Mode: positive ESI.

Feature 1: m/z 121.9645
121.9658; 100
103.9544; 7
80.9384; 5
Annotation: Likely inorganic or metal-containing ion. A better scan would help confirm this. Estimated probability 0.67. It comes off at 622 s.

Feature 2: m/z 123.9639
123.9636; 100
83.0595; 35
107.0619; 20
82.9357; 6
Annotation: Likely inorganic or metal-containing ion. A better scan would help confirm this. Estimated probability 0.70. It comes off at 618 s.

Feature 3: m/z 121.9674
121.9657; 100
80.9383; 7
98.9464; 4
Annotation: Likely inorganic or metal-containing ion. Estimated probability 0.80. It comes off at 631 s.

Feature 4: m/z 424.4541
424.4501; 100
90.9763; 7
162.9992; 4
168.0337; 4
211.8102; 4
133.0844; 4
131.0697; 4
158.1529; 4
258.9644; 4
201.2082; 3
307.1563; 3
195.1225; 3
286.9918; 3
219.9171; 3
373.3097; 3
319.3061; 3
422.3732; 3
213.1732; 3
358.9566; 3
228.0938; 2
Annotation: Ion formula probably C28H58NO+. A better scan would help confirm this. It comes off at 601 s.

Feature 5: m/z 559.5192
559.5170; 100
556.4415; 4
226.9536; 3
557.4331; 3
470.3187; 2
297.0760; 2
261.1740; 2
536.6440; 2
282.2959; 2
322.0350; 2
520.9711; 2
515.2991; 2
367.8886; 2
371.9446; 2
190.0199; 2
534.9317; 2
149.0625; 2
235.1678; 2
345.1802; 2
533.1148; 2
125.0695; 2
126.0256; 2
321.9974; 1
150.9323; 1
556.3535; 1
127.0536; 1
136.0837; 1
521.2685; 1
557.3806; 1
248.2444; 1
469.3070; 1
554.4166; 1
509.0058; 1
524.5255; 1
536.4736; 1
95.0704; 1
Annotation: Ion formula probably C34H68N2NaO2+. Another ion of the same compound would help confirm this. It comes off at 630 s.

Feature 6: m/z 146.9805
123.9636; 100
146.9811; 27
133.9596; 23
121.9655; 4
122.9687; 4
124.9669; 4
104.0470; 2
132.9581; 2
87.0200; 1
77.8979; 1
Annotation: Likely inorganic or metal-containing ion. Estimated probability 0.80. It comes off at 619 s.

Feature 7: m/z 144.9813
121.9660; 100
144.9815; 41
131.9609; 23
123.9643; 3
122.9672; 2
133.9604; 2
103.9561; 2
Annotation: Likely inorganic or metal-containing ion. Estimated probability 0.80. It comes off at 614 s.

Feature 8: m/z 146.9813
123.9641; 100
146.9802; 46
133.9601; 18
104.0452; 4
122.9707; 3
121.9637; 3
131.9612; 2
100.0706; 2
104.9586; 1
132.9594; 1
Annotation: Likely inorganic or metal-containing ion. Estimated probability 0.80. It comes off at 613 s.

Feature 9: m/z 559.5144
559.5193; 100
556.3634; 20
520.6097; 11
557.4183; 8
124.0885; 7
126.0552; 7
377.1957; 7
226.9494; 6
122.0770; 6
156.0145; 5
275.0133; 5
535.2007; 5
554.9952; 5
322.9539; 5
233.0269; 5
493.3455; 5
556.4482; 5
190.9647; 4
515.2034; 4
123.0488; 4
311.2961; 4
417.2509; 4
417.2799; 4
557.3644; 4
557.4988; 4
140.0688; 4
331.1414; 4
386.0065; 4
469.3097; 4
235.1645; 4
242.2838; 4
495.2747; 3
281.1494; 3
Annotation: Ion formula probably C34H68N2NaO2+. Another ion of the same compound would help confirm this. It comes off at 629 s.

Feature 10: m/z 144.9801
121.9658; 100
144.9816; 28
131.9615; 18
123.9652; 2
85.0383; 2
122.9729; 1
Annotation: Likely inorganic or metal-containing ion. Estimated probability 0.80. It comes off at 609 s.

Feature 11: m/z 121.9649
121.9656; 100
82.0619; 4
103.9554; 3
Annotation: Likely inorganic or metal-containing ion. A better scan would help confirm this. Estimated probability 0.71. It comes off at 607 s.

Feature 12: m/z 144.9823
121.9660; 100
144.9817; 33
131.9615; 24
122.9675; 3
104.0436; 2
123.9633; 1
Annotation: Likely inorganic or metal-containing ion. Estimated probability 0.80. It comes off at 606 s.

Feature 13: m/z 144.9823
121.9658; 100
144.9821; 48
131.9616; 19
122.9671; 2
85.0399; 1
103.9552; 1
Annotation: Likely inorganic or metal-containing ion. Estimated probability 0.80. It comes off at 622 s.

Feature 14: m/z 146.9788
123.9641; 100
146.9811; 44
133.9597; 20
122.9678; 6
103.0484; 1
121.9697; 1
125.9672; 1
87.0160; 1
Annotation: Likely inorganic or metal-containing ion. Estimated probability 0.80. It comes off at 630 s.

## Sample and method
Sample origin: Homo sapiens
MS platform: maXis impact HD
Material: stool (fecal swab)
Method: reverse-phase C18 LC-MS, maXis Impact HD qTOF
Extract: 90% ethanol-water
Project: American Gut Phase 1 - Metabolomics
Repository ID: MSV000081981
